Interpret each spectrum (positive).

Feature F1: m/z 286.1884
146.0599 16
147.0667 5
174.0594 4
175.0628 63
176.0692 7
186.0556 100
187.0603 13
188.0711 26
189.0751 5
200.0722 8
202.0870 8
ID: Likely calcium adduct ion: CaC15H29NNa+. Confidence 0.79. Retention 5.0 min.

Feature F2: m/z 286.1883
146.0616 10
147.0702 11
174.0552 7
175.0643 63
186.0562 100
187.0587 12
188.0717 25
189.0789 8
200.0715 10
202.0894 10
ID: Likely calcium adduct ion: CaC17H28N+. A better scan would help confirm this. Confidence 0.52. Retention 5.1 min.

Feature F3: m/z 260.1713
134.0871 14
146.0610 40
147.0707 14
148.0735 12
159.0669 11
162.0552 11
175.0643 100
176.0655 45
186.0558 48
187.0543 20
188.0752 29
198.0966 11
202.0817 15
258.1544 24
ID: Likely calcium adduct ion: CaC15H26N+. A better scan would help confirm this. Confidence 0.66. Retention 5.1 min.

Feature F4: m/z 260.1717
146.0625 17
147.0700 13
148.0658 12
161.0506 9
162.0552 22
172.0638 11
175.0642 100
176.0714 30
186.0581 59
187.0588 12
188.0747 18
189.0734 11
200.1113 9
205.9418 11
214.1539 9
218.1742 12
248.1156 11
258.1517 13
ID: Likely calcium adduct ion: CaC15H26N+. A better scan would help confirm this. Confidence 0.66. Retention 5.2 min.

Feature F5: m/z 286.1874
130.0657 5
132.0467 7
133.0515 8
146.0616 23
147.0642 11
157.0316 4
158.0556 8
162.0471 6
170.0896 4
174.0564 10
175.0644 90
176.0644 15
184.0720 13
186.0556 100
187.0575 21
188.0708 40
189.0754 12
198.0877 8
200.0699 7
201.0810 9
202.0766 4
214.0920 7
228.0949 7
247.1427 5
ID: Likely calcium adduct ion: CaC17H28N+. A better scan would help confirm this. Confidence 0.66. Retention 5.2 min.

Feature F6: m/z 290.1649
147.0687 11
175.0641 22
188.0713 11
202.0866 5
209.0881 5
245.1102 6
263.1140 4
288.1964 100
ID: Tentative composition C14H20N5O2+. Some main peaks are unassigned, so the spectrum may be mixed. Retention 5.3 min.

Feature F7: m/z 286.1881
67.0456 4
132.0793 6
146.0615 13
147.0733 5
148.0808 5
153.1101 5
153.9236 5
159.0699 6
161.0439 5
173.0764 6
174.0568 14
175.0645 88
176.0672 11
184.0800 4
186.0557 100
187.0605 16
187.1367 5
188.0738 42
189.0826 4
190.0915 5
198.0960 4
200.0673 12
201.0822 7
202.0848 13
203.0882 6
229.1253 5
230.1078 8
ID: Likely calcium adduct ion: CaC15H29NNa+. Confidence 0.79. Retention 5.3 min.

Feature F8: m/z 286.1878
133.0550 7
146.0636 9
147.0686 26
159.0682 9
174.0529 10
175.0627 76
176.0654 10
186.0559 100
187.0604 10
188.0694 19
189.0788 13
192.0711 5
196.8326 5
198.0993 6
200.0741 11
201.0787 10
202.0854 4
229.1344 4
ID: Likely calcium adduct ion: CaC15H29NNa+. Confidence 0.79. Retention 5.3 min.

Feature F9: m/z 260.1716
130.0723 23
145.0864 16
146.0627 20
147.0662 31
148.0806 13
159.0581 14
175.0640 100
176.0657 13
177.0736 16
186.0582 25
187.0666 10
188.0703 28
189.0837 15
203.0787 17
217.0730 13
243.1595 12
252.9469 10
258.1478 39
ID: Likely calcium adduct ion: CaC15H26N+. A better scan would help confirm this. Confidence 0.66. Retention 5.3 min.

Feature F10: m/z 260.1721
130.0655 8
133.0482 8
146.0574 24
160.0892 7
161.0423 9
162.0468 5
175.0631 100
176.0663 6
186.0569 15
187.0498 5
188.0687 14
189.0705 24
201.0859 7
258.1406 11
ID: Likely calcium adduct ion: CaC15H26N+. A better scan would help confirm this. Confidence 0.58. Retention 5.4 min.

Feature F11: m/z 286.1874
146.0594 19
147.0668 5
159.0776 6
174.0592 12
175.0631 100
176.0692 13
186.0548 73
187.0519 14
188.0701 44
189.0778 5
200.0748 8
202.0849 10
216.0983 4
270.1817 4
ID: Likely calcium adduct ion: CaC15H29NNa+. Confidence 0.79. Retention 5.4 min.

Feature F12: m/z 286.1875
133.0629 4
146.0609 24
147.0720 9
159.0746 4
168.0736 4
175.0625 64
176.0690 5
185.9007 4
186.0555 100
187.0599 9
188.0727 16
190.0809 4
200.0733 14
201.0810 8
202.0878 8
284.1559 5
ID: Likely calcium adduct ion: CaC15H29NNa+. Confidence 0.79. Retention 5.4 min.

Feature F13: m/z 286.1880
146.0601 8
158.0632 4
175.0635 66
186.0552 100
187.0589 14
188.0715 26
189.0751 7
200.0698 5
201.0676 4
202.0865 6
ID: Likely calcium adduct ion: CaC15H29NNa+. Confidence 0.79. Retention 5.5 min.

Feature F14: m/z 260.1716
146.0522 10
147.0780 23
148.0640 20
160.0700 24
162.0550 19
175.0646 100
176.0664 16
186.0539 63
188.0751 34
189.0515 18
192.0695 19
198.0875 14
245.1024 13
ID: Likely calcium adduct ion: CaC15H26N+. A better scan would help confirm this. Confidence 0.65. Retention 5.5 min.

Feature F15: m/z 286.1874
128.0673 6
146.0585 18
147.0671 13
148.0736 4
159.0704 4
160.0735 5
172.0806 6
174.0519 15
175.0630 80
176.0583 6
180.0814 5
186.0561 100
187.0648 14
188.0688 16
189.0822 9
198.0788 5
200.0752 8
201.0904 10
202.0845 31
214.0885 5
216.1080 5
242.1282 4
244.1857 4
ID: Likely calcium adduct ion: CaC15H29NNa+. Confidence 0.79. Retention 5.6 min.

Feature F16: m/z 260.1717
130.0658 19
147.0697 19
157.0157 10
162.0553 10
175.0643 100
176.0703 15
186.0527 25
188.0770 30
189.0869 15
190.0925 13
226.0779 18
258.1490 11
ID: Likely calcium adduct ion: CaC15H26N+. A better scan would help confirm this. Confidence 0.67. Retention 5.6 min.

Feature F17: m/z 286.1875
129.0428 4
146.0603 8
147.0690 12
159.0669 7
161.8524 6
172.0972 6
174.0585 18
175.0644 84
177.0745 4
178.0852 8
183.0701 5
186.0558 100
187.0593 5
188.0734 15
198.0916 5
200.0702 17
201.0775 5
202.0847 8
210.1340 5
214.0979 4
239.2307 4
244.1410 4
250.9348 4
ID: Likely calcium adduct ion: CaC17H28N+. Confidence 0.81. Retention 5.6 min.

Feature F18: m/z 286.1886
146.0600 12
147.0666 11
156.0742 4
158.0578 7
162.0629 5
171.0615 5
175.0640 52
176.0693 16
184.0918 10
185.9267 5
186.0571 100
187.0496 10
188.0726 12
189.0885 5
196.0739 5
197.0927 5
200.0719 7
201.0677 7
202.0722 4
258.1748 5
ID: Likely calcium adduct ion: CaC15H29NNa+. Confidence 0.79. Retention 5.6 min.

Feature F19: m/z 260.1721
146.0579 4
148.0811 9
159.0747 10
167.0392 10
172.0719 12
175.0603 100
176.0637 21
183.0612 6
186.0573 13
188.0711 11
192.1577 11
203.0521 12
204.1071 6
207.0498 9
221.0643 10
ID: Likely calcium adduct ion: CaC15H26N+. A better scan would help confirm this. Confidence 0.62. Retention 5.7 min.

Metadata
Organism: Pseudomonas aeruginosa
Instrument: microTOF LC
Genotype: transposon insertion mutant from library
Extract: ethyl acetate/methanol
Strain: PA14
Title: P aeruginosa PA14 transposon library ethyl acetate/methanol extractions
Keywords: proteomics
